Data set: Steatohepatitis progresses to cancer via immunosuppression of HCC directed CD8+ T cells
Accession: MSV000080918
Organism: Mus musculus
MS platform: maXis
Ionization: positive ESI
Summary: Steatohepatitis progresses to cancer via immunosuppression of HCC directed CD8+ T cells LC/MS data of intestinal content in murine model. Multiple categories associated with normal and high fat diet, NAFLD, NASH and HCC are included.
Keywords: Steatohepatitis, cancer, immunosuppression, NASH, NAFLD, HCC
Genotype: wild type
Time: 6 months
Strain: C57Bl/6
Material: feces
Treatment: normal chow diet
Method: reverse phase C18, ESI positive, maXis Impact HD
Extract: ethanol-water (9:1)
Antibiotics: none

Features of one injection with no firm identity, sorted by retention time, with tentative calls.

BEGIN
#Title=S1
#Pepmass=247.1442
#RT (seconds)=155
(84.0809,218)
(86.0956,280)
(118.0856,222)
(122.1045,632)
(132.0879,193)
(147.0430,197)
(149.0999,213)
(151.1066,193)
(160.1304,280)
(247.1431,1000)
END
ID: Small ions: 118.0856 C5H12NO2+, 86.0956 C5H12N+, 84.0809 C5H10N+.

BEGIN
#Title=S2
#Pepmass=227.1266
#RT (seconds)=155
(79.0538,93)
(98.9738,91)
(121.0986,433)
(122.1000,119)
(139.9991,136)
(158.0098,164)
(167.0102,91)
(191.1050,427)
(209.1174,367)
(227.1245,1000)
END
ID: Mass differences fit H2O to 209.1174, 2 H2O to 191.1050.

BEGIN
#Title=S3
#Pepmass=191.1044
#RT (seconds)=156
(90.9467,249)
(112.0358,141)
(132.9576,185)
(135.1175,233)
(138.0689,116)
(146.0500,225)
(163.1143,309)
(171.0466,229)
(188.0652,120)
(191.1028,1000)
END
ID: The ion is C12H15O2+. This scan alone may not settle the call. Some main peaks are unassigned, so the spectrum may be mixed.

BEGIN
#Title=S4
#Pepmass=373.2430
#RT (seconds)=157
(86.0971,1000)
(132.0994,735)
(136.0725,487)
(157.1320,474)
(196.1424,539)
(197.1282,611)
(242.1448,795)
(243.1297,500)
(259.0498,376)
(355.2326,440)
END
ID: Mass differences fit H2O to 355.2326. Small ions: 86.0971 C5H12N+.

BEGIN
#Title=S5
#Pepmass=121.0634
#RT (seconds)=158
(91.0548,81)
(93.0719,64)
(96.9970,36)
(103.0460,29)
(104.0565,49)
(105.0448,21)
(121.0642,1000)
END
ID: The ion is C8H9O+. This scan alone may not settle the call.

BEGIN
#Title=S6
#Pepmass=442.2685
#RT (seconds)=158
(86.0960,75) "C5H12N+"
(205.1331,69) "C12H17N2O+"
(206.1161,457) "C12H16NO2+"
(207.1168,34)
(276.2075,44) "C16H26N3O+ loss of C9H10O3"
(277.1936,73) "C21H25+ loss of C4H11N3O4"
(278.1946,35)
(294.2139,65) "C16H28N3O2+ loss of C9H8O2"
(440.2570,28)
(442.2690,1000) "C25H36N3O4+ (precursor)"
END
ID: Ion C25H36N3O4+, likely [M+H]+ of C25H35N3O4; structure open. Likely class: Phenols. (p = 0.84).
Candidates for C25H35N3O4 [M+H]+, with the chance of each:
- NCCCCN(CCCNC(=O)CCc1ccc(O)cc1)C(=O)CCc1ccc(O)cc1 (in silico), p=0.11
- O=C(CCc1ccc(O)cc1)NCCCCNCCCNC(=O)CCc1ccc(O)cc1 (in silico), p=0.05
- something else, p=0.84

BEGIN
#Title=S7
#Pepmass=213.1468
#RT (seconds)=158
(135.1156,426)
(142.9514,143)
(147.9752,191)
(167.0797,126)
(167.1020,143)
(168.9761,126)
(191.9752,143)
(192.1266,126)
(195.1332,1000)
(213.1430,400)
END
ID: Ion formula probably C12H21O3+.

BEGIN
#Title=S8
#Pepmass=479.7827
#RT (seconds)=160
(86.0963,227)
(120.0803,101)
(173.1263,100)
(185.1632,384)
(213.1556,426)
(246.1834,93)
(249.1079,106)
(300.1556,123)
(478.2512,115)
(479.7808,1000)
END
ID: Small ions: 120.0803 C8H10N+, 86.0963 C5H12N+.

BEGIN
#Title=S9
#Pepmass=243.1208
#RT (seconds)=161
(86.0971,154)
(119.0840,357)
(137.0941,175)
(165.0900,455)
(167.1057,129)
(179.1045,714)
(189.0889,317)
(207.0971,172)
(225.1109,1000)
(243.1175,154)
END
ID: Mass differences fit H2O to 225.1109, 3 H2O to 189.0889, CH2O2 + H2O to 179.1045. Small ions: 86.0971 C5H12N+. Candidate ion formulas, none certain: C13H15N4O+ (69% of fragment height).

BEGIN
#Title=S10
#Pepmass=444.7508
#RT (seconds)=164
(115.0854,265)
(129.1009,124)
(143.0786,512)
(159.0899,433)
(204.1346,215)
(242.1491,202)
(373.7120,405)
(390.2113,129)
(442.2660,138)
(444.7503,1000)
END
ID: Small ions: 115.0854 C5H11N2O+.

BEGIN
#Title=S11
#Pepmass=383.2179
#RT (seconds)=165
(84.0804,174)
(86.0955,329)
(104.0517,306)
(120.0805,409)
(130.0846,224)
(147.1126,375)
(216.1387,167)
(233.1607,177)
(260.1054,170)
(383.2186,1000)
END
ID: Small ions: 86.0955 C5H12N+, 84.0804 C5H10N+.

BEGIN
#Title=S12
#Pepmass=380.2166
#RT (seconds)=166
(86.0954,379) "C5H12N+"
(120.0779,627)
(123.0401,254) "C2H7N2O4+"
(129.1017,287) "C6H13N2O+"
(142.1213,293) "C8H16NO+"
(187.1415,1000) "C9H19N2O2+ loss of C10H11NO3"
(215.1374,624) "C10H19N2O3+ loss of C9H11NO2"
(260.1090,239)
(378.1010,355)
(378.1886,272)
END
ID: Ion C19H30N3O5+, likely [M+H]+ of C19H29N3O5; structure open. This scan alone may not settle the call. (p = 0.90)

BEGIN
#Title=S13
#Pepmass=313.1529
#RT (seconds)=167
(95.0858,29)
(103.0529,32)
(120.0798,1000) "C8H10N+ loss of C10H11NO3"
(121.0829,107)
(166.0859,106) "C9H12NO2+ loss of C9H9NO"
(185.2271,21)
(247.2377,46)
(265.2462,23)
(311.2930,54)
(313.1535,392) "C18H21N2O3+ (precursor)"
END
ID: [M+H]+ of C18H20N2O3; a weak lead is Phe-Phe, NC(Cc1ccccc1)C(=O)NC(Cc1ccccc1)C(=O)O or something close to it. This scan alone may not settle the call. (p = 0.52).
Candidates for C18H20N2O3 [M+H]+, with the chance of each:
- Phe-Phe, NC(Cc1ccccc1)C(=O)NC(Cc1ccccc1)C(=O)O, p=0.32
- something else, p=0.68

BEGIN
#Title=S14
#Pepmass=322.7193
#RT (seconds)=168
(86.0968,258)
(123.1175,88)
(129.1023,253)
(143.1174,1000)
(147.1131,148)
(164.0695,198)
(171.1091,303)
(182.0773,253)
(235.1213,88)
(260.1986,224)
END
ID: Small ions: 86.0968 C5H12N+.

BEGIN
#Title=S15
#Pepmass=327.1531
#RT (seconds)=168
(120.0794,282) "C8H10N+"
(222.1087,496)
(224.1237,210)
(250.1000,527)
(264.1222,218) "C14H18NO4+ loss of CH5NO2"
(267.1327,927) "C13H19N2O4+ loss of C2H4O2"
(268.1373,206)
(274.1080,462) "C15H16NO4+ loss of 2 H2O + NH3"
(292.1154,1000) "C15H18NO5+ loss of H2O + NH3"
(308.0621,210)
END
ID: Ion formula probably C15H23N2O6+. This scan alone may not settle the call. (p = 0.72)

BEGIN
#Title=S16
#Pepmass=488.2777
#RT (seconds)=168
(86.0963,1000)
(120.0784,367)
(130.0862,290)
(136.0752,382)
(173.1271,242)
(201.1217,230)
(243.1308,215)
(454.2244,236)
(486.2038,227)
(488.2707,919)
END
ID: Small ions: 86.0963 C5H12N+.

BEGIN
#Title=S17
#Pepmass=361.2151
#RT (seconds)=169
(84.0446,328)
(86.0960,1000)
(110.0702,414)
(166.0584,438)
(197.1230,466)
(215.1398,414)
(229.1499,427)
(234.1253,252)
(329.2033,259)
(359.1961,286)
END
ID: Ion formula probably C16H30N3O6+. The selected precursor is its M+1 isotope peak. (p = 0.66)

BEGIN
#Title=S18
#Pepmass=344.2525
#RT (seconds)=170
(86.0955,559) "C5H12N+"
(185.1615,774) "C10H21N2O+ loss of C7H13NO3"
(186.1616,172)
(199.1775,283) "C11H23N2O+ loss of C6H11NO3"
(213.1610,1000) "C16H21+ loss of CH13N3O4"
(227.1720,463) "C12H23N2O2+ loss of C5H11NO2"
(245.1853,439) "C12H25N2O3+ loss of C5H9NO"
(342.1574,191)
(342.2362,188)
(344.2539,638) "C17H34N3O4+ (precursor)"
END
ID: Ion formula probably C17H34N3O4+. (p = 0.57)

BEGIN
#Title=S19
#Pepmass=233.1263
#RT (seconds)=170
(116.0667,138)
(130.0639,351) "C9H8N+ loss of C4H9NO2"
(132.0820,146)
(143.0698,213)
(159.0906,274) "C10H11N2+ loss of C3H6O2"
(172.1094,223) "C12H14N+ loss of CH3NO2"
(174.0893,185) "C11H12NO+ loss of C2H5NO"
(186.0892,859) "C12H12NO+ loss of CH5NO"
(187.0890,146)
(216.1003,1000) "C13H14NO2+ loss of NH3"
END
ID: Ion C13H17N2O2+, likely [M+H]+ of C13H16N2O2; structure open. (p = 0.82).
Candidates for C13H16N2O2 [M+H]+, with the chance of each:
- Tryptophan ethyl ester, CCOC(=O)C(N)Cc1c[nH]c2ccccc12, p=0.20
- ethyl 2-amino-3-(1H-indol-4-yl)propanoate, CCOC(=O)C(N)Cc1cccc2[nH]ccc12, p=0.04
- something else, p=0.76

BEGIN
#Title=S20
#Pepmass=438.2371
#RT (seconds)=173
(86.0969,111) "C5H12N+"
(147.0419,1000) "C9H7O2+ coumaroyl acylium"
(148.0452,96)
(204.0987,672) "C12H14NO2+ (*CCCNC(=O)C=Cc1ccc(O)cc1)"
(221.1258,127) "C12H17N2O2+ (*NCCCNC(=O)C=Cc1ccc(O)cc1)"
(275.1737,213) "C16H23N2O2+ loss of C9H9NO2"
(292.1995,467) "C16H26N3O2+ loss of C9H6O2"
(293.2032,95)
(323.0908,110)
(438.2354,992) "C25H32N3O4+ (precursor)"
END
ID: Likely Dicoumaroyl Spermidine, O=C(C=Cc1ccc(O)cc1)NCCCCNCCCNC(=O)C=Cc1ccc(O)cc1 (C25H31N3O4, [M+H]+). (p = 0.75).
Candidates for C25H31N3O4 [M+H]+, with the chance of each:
- Dicoumaroyl Spermidine, O=C(C=Cc1ccc(O)cc1)NCCCCNCCCNC(=O)C=Cc1ccc(O)cc1, p=0.75
- O=C1CC(c2ccc(O)cc2)NCCCN(C(=O)C=Cc2ccc(O)cc2)CCCCN1, p=0.07
- something else, p=0.18

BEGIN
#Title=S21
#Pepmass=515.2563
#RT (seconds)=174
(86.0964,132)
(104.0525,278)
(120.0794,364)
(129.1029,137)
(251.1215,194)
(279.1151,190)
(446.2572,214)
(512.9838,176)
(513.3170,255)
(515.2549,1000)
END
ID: Small ions: 129.1029 C6H13N2O+, 86.0964 C5H12N+.

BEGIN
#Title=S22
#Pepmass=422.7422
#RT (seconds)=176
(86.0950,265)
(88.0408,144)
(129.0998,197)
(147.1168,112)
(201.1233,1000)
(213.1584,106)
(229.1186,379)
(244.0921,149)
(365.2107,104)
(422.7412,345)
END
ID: Small ions: 86.0950 C5H12N+.

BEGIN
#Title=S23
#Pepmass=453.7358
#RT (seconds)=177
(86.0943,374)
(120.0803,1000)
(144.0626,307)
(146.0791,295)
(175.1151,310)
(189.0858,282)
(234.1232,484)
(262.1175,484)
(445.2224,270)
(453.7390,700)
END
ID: Small ions: 146.0791 C6H12NO3+, 120.0803 C8H10N+, 86.0943 C5H12N+.

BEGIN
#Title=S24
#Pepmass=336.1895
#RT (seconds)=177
(84.0802,125) "C5H10N+"
(86.0953,224) "C5H12N+"
(120.0792,634) "C8H10N+"
(121.0853,185)
(143.1161,1000) "C7H15N2O+ loss of C10H11NO3"
(144.1196,144)
(166.0833,386) "C9H12NO2+ loss of C8H14N2O2"
(171.1117,608) "C8H15N2O2+ loss of C9H11NO2"
(334.2017,121)
(336.1909,265) "C17H26N3O4+ (precursor)"
END
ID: Ion formula probably C17H26N3O4+. (p = 0.58).
Candidates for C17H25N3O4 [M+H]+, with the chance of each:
- Gly-Leu-Phe, CC(C)CC(NC(=O)CN)C(=O)NC(Cc1ccccc1)C(=O)O, p=0.38
- Leu-Gly-Phe, CC(C)CC(N)C(=O)NCC(=O)NC(Cc1ccccc1)C(=O)O, p=0.05
- something else, p=0.57

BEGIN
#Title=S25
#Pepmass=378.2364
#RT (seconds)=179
(86.0972,356) "C5H12N+"
(120.0833,215)
(185.1592,309)
(213.1584,1000) "C11H21N2O2+ loss of C9H11NO2"
(217.1340,115) "C13H17N2O+ loss of C7H15NO3"
(229.1547,142)
(245.1327,188) "C19H17+ loss of CH15N3O4"
(265.1509,108) "C14H21N2O3+ loss of C6H11NO"
(376.2220,339)
(378.2353,352) "C20H32N3O4+ (precursor)"
END
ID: [M+H]+ of C20H31N3O4; a weak lead is Val-Leu-Phe, CC(C)CC(NC(=O)C(N)C(C)C)C(=O)NC(Cc1ccccc1)C(=O)O or something close to it. (p = 0.50).
Candidates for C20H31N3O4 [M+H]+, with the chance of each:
- Leu-Val-Phe, CC(C)CC(N)C(=O)NC(C(=O)NC(Cc1ccccc1)C(=O)O)C(C)C, p=0.15
- Ile-Val-Phe, CCC(C)C(N)C(=O)NC(C(=O)NC(Cc1ccccc1)C(=O)O)C(C)C, p=0.08
- Val-Ile-Phe, CCC(C)C(NC(=O)C(N)C(C)C)C(=O)NC(Cc1ccccc1)C(=O)O, p=0.05
- Val-Leu-Phe, CC(C)CC(NC(=O)C(N)C(C)C)C(=O)NC(Cc1ccccc1)C(=O)O, p=0.04
- something else, p=0.68

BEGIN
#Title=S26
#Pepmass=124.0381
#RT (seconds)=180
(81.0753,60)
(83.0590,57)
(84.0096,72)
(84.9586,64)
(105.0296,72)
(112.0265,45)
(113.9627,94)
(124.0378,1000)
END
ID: Ion formula probably C6H6NO2+. This scan alone may not settle the call.

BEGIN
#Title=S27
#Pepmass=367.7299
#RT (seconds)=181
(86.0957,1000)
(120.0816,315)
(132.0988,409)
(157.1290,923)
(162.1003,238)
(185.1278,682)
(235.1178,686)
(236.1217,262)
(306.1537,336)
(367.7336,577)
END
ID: Small ions: 86.0957 C5H12N+.

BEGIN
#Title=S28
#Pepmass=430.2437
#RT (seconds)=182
(118.0855,69) "C5H12NO2+"
(120.0816,63) "C8H10N+"
(123.1164,205) "C9H15+"
(136.0737,86) "C8H10NO+"
(159.0642,83) "C7H11O4+"
(176.0883,66)
(216.1213,727) "C10H18NO4+"
(217.1267,88)
(428.1942,80)
(430.2433,1000) "C21H36NO8+ (precursor)"
END
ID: Tentatively COC(=O)CCC(=O)OCCN1C(C)(C)CC(OC(=O)CCC(=O)OC)CC1(C)C (C21H35NO8, [M+H]+). This scan alone may not settle the call. (p = 0.59).
Candidates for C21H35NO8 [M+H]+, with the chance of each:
- COC(=O)CCC(=O)OCCN1C(C)(C)CC(OC(=O)CCC(=O)OC)CC1(C)C, p=0.59
- something else, p=0.41

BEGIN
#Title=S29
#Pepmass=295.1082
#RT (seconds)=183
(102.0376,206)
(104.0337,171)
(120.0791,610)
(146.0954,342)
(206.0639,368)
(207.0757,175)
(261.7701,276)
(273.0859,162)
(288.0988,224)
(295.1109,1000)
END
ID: Ion formula probably C14H19N2O3S+. This scan alone may not settle the call.

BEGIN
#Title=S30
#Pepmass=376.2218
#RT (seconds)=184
(86.0967,175) "C5H12N+"
(104.0520,177)
(211.1410,175) "C11H19N2O2+ loss of C9H11NO2"
(217.1333,224) "C13H17N2O+ loss of C7H13NO3"
(245.1322,217) "C19H17+ loss of CH13N3O4"
(247.1474,138) "C19H19+ loss of CH11N3O4"
(263.1411,509) "C19H19O+ loss of CH11N3O3"
(279.1697,143) "C15H23N2O3+ loss of C5H7NO"
(374.2082,162)
(376.2218,1000) "C20H30N3O4+ (precursor)"
END
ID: Ion C20H30N3O4+, likely [M+H]+ of C20H29N3O4; structure open. This scan alone may not settle the call. (p = 0.73).
Candidates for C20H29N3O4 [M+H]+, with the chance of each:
- Ile-Phe-Pro, CCC(C)C(N)C(=O)NC(Cc1ccccc1)C(=O)N1CCCC1C(=O)O, p=0.10
- Leu-Phe-Pro, CC(C)CC(N)C(=O)NC(Cc1ccccc1)C(=O)N1CCCC1C(=O)O, p=0.10
- Phe-Leu-Pro, CC(C)CC(NC(=O)C(N)Cc1ccccc1)C(=O)N1CCCC1C(=O)O, p=0.07
- Phe-Ile-Pro, CCC(C)C(NC(=O)C(N)Cc1ccccc1)C(=O)N1CCCC1C(=O)O, p=0.06
- Phe-Pro-Ile, CCC(C)C(NC(=O)C1CCCN1C(=O)C(N)Cc1ccccc1)C(=O)O, p=0.05
- something else, p=0.62
